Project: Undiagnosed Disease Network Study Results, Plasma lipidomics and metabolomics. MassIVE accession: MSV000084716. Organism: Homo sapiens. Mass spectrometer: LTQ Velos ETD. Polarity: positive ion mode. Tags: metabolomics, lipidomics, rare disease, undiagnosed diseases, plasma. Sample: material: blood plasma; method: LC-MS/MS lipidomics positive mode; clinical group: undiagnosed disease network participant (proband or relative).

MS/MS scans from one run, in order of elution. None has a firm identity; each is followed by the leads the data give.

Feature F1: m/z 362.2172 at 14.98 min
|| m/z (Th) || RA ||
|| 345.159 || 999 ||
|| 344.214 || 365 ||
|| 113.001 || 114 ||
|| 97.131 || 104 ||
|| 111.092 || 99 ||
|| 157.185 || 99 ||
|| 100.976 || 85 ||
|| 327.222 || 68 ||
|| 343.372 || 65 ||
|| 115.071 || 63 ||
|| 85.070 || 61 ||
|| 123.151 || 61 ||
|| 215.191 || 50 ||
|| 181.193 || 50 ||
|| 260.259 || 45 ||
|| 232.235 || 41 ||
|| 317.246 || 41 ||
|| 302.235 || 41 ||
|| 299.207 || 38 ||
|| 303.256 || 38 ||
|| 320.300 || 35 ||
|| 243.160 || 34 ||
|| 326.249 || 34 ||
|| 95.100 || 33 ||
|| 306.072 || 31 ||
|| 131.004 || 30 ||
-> The ion is C17H32NO7+. This scan alone may not settle the call.

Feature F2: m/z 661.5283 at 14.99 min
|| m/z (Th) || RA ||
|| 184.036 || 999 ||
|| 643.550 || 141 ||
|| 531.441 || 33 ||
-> Best ion formula, uncertain: C36H74N2O6P+. This scan alone may not settle the call.

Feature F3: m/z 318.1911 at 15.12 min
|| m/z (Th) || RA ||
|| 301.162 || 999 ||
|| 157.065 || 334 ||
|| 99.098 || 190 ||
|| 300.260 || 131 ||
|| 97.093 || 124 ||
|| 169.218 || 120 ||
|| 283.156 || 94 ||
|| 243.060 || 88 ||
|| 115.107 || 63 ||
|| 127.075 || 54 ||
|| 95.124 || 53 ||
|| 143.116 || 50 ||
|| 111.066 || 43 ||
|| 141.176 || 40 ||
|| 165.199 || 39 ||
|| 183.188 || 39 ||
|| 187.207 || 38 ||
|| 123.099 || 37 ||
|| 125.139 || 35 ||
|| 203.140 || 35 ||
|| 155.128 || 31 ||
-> The ion is C15H28NO6+. This scan alone may not settle the call.

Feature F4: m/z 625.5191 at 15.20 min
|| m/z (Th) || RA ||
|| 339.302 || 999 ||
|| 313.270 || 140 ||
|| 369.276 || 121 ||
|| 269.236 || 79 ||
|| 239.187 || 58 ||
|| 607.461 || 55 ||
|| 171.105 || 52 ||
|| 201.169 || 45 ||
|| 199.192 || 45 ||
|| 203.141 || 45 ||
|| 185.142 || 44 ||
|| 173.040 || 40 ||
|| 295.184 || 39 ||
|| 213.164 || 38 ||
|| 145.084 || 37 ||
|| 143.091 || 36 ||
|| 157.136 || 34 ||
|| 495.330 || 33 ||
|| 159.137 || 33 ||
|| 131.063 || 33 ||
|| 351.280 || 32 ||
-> The ion is C41H69O4+. This scan alone may not settle the call.

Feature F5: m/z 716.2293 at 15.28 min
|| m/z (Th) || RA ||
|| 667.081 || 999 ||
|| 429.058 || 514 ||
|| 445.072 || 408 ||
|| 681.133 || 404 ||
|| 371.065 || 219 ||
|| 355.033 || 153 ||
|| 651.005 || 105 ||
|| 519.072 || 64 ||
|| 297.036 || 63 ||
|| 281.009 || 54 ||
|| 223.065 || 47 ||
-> Likely siloxane background ion. This scan alone may not settle the call.

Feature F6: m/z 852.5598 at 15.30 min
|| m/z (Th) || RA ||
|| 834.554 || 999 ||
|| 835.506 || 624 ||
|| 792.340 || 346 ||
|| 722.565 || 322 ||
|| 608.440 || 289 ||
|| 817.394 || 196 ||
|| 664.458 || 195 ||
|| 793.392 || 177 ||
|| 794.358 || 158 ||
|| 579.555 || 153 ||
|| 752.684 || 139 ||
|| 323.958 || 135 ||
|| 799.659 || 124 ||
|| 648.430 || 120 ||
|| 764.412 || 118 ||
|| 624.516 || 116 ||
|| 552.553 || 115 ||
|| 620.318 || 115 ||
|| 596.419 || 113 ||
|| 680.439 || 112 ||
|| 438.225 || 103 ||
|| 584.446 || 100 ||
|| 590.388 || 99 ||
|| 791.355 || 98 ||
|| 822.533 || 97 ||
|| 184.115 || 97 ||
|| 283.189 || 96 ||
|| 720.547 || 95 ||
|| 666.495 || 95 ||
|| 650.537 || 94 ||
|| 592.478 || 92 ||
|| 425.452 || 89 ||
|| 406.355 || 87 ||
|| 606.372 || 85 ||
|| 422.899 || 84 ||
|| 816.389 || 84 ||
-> Best ion formula, uncertain: C43H83NO13P+. This ion alone may not settle the call.

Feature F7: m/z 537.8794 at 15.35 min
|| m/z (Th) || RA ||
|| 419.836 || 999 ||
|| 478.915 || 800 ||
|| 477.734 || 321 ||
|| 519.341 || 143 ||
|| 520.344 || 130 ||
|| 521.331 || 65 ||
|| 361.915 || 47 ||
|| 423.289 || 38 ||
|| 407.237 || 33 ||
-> Likely inorganic or metal-containing ion. This scan alone may not settle the call.

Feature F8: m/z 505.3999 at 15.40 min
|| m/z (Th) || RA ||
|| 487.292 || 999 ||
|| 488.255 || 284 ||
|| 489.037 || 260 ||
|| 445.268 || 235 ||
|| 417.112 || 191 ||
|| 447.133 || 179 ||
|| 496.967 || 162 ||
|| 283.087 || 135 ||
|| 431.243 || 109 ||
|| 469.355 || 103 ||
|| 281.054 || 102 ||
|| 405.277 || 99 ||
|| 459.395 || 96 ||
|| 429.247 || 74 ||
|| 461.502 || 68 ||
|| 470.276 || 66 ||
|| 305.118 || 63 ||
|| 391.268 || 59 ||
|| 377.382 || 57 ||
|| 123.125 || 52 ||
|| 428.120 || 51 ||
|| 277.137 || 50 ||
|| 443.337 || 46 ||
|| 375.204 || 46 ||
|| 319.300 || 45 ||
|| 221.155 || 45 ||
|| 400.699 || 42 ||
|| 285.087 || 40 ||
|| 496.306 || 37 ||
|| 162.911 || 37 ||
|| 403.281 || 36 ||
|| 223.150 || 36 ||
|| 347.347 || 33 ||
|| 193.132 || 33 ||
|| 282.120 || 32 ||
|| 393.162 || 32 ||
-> Best ion formula, uncertain: C30H53N2O4+. This scan alone may not settle the call.

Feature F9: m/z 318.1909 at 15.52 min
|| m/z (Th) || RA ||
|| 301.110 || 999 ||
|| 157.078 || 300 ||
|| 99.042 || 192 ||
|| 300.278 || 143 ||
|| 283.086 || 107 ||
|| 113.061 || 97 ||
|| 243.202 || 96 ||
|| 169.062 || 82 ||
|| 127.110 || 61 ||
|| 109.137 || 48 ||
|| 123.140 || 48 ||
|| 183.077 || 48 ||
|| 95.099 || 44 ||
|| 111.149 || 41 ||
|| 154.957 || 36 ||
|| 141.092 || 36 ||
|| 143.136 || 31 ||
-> The ion is C15H28NO6+. This scan alone may not settle the call. Much of the strong signal is not assigned to this ion.

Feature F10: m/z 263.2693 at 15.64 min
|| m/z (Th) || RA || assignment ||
|| 132.138 || 999 || C7H18NO+ ||
|| 104.992 || 89 ||  ||
|| 245.154 || 43 ||  ||
-> Best ion formula, uncertain: C14H35N2O2+.

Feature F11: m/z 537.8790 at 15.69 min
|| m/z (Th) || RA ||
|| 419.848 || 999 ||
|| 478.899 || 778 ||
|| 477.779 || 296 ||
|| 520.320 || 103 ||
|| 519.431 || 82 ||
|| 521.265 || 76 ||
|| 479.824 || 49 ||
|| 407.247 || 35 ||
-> Likely inorganic or metal-containing ion. This scan alone may not settle the call.

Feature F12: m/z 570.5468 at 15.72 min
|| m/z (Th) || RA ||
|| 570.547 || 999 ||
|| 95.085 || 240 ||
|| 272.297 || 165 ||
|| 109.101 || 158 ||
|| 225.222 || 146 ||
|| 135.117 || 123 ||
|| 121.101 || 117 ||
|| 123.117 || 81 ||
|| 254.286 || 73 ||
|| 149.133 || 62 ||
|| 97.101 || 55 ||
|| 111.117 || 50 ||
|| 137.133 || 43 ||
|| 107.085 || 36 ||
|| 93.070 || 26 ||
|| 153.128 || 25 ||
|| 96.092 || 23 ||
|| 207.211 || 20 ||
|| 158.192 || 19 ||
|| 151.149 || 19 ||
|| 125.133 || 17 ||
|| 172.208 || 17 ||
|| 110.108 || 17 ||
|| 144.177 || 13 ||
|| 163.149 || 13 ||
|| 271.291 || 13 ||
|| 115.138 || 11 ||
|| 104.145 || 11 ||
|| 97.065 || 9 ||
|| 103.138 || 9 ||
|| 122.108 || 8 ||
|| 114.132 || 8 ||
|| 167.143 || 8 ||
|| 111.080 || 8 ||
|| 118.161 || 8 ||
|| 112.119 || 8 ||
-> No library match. No formula scored well. Fragments with one fitting formula: 163.149 C12H19+, 153.128 C10H17O+, 151.149 C11H19+, 149.133 C11H17+, 137.133 C10H17+, 135.117 C10H15+, 125.133 C9H17+, 123.117 C9H15+, 121.101 C9H13+, 111.117 C8H15+, 109.101 C8H13+, 107.085 C8H11+, 97.101 C7H13+, 95.085 C7H11+, 93.070 C7H9+.

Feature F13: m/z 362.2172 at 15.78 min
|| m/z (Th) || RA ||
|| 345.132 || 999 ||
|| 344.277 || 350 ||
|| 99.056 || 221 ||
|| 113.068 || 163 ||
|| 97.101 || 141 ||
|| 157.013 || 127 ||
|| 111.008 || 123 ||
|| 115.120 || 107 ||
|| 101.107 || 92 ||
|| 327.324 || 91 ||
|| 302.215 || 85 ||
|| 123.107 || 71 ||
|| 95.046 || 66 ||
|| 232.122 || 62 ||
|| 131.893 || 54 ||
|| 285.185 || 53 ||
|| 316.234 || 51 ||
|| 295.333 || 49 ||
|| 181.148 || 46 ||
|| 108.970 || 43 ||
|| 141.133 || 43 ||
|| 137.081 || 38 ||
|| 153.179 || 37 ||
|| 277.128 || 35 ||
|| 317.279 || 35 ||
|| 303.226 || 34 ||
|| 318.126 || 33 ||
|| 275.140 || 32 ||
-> The ion is C17H32NO7+. This scan alone may not settle the call.

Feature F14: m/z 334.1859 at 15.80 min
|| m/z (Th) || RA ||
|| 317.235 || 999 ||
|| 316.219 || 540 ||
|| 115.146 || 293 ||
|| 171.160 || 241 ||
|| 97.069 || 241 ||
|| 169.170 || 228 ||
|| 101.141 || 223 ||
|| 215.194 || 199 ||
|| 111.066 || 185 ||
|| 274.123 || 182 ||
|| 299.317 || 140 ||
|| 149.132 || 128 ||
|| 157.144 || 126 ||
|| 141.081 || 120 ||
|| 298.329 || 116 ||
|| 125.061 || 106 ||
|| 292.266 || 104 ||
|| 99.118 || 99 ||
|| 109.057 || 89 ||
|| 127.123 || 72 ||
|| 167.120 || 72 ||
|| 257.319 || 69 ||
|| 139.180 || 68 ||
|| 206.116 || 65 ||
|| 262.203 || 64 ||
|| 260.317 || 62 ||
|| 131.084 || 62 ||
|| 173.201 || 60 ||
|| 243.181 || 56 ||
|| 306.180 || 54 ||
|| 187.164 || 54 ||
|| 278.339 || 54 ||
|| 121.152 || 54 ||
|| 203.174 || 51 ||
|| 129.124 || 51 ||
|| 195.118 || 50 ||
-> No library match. No formula scored well. Fragments with one fitting formula: 171.160 C8H19N4+, 169.170 C10H21N2+, 157.144 C7H17N4+, 127.123 C7H15N2+, 111.066 C4H7N4+.

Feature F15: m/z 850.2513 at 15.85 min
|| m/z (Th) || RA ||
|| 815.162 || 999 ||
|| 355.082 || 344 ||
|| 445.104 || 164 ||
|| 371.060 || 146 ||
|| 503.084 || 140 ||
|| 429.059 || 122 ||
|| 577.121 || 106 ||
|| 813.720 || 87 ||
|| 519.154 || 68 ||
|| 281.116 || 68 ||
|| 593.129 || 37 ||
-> Likely siloxane background ion. This scan alone may not settle the call.

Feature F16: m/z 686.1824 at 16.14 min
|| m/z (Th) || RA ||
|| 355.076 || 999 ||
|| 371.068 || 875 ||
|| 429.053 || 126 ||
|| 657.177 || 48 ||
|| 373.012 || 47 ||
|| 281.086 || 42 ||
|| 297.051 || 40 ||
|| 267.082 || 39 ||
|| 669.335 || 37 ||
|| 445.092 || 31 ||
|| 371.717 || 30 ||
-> Likely siloxane background ion. This scan alone may not settle the call.
